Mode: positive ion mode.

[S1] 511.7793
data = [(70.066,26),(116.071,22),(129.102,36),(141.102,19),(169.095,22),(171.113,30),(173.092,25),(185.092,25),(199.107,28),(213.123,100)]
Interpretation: Low-mass fragments fit 116.071 C5H10NO2+, 70.066 C4H8N+. Commonly read as 70.066 (proline immonium), though other structures fit. Observed at 181 s.

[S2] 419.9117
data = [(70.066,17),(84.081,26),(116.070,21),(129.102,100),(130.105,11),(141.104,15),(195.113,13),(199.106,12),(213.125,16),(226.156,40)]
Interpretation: Low-mass fragments fit 141.104 C7H13N2O+, 116.070 C5H10NO2+, 84.081 C5H10N+, 70.066 C4H8N+. Commonly read as 84.081 (lysine or pipecolate immonium), 70.066 (proline immonium), though other structures fit. Observed at 179 s.

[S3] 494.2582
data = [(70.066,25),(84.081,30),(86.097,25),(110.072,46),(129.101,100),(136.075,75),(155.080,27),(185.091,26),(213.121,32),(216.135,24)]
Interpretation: Low-mass fragments fit 86.097 C5H12N+, 84.081 C5H10N+, 70.066 C4H8N+. Commonly read as 86.097 (leucine or isoleucine immonium), 84.081 (lysine or pipecolate immonium), 70.066 (proline immonium), though other structures fit. Observed at 183 s.

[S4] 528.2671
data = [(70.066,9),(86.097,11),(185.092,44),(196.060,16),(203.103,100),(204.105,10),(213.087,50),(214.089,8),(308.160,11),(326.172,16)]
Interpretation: Low-mass fragments fit 86.097 C5H12N+, 70.066 C4H8N+. Observed at 178 s.

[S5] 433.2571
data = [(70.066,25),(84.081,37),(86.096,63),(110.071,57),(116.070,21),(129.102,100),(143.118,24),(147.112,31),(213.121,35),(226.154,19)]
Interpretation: Low-mass fragments fit 116.070 C5H10NO2+, 86.096 C5H12N+, 84.081 C5H10N+, 70.066 C4H8N+. Commonly read as 86.096 (leucine or isoleucine immonium), 84.081 (lysine or pipecolate immonium), 70.066 (proline immonium), though other structures fit. Observed at 185 s.

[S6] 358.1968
data = [(70.066,47,"C4H8N+"),(86.096,100,"C5H12N+"),(116.071,86,"C5H10NO2+"),(120.081,45,"C8H10N+"),(159.092,73,"C10H11N2+"),(170.059,64,"C11H8NO+"),(173.092,44,"C7H13N2O3+"),(197.130,38,"C10H17N2O2+"),(213.123,56,"C10H17N2O3+"),(243.132,35,"C11H19N2O4+")]
Interpretation: Ion C16H28N3O6+, likely [M+H]+ of C16H27N3O6; structure open. (p = 0.78). Observed at 185 s.

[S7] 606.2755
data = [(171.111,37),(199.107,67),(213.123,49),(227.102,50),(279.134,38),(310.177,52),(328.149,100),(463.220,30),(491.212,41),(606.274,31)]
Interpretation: Unknown. Observed at 189 s.

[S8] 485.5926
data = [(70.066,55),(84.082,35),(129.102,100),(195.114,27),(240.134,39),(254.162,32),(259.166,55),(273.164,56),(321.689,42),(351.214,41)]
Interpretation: Low-mass fragments fit 84.082 C5H10N+, 70.066 C4H8N+. Commonly read as 84.082 (lysine or pipecolate immonium), 70.066 (proline immonium), though other structures fit. Observed at 178 s.

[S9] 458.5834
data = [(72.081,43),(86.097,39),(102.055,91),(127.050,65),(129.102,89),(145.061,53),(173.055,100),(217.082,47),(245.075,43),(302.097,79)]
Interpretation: Low-mass fragments fit 102.055 C4H8NO2+, 86.097 C5H12N+, 72.081 C4H10N+. Commonly read as 86.097 (leucine or isoleucine immonium), though other structures fit. Observed at 188 s.

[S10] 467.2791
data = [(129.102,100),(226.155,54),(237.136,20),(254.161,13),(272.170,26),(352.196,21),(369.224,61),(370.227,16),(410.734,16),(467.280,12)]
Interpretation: Unassigned. Observed at 177 s.

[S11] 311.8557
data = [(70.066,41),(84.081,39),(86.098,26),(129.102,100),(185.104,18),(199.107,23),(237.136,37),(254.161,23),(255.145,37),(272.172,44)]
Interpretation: Low-mass fragments fit 86.098 C5H12N+, 84.081 C5H10N+, 70.066 C4H8N+. Commonly read as 86.098 (leucine or isoleucine immonium), 84.081 (lysine or pipecolate immonium), 70.066 (proline immonium), though other structures fit. Observed at 176 s.

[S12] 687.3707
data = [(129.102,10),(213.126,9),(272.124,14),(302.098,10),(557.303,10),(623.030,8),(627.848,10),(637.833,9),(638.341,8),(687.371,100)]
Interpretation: Unknown. Observed at 188 s.

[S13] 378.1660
data = [(70.066,42,"C4H8N+"),(120.081,38,"C8H10N+"),(125.071,26,"C6H9N2O+"),(167.082,22,"C8H11N2O2+"),(185.092,95,"C8H13N2O3+"),(227.117,15,"C14H15N2O+"),(263.139,100,"C14H19N2O3+"),(264.139,15),(301.118,38,"C16H17N2O4+"),(343.128,26,"C18H19N2O5+")]
Interpretation: Tentatively Asp-Pro-Phe, NC(CC(=O)O)C(=O)N1CCCC1C(=O)NC(Cc1ccccc1)C(=O)O or a related isomer (C18H23N3O6, [M+H]+). (p = 0.51). Observed at 183 s.
Structure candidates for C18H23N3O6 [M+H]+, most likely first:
  Asp-Pro-Phe, NC(CC(=O)O)C(=O)N1CCCC1C(=O)NC(Cc1ccccc1)C(=O)O: 0.51
  something else: 0.49

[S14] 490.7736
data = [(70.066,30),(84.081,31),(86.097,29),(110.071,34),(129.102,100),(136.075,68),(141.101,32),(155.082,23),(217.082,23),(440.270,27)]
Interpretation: Low-mass fragments fit 86.097 C5H12N+, 84.081 C5H10N+, 70.066 C4H8N+. Commonly read as 86.097 (leucine or isoleucine immonium), 84.081 (lysine or pipecolate immonium), 70.066 (proline immonium), though other structures fit. Observed at 182 s.

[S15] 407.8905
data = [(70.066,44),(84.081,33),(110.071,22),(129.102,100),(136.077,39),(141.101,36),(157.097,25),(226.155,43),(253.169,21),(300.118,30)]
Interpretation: Low-mass fragments fit 84.081 C5H10N+, 70.066 C4H8N+. Commonly read as 84.081 (lysine or pipecolate immonium), 70.066 (proline immonium), though other structures fit. Observed at 187 s.

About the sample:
Source given for the study: food metagenome
MS platform: maXis
Run details: method: C18 reverse phase UHPLC, ESI positive, Bruker maXis impact HD; extract: ethanol-water (19:1); setting: solid material, frozen; material: Spleen_beef
Study: GFOP - Food - Beverage - Data set 1
Keywords: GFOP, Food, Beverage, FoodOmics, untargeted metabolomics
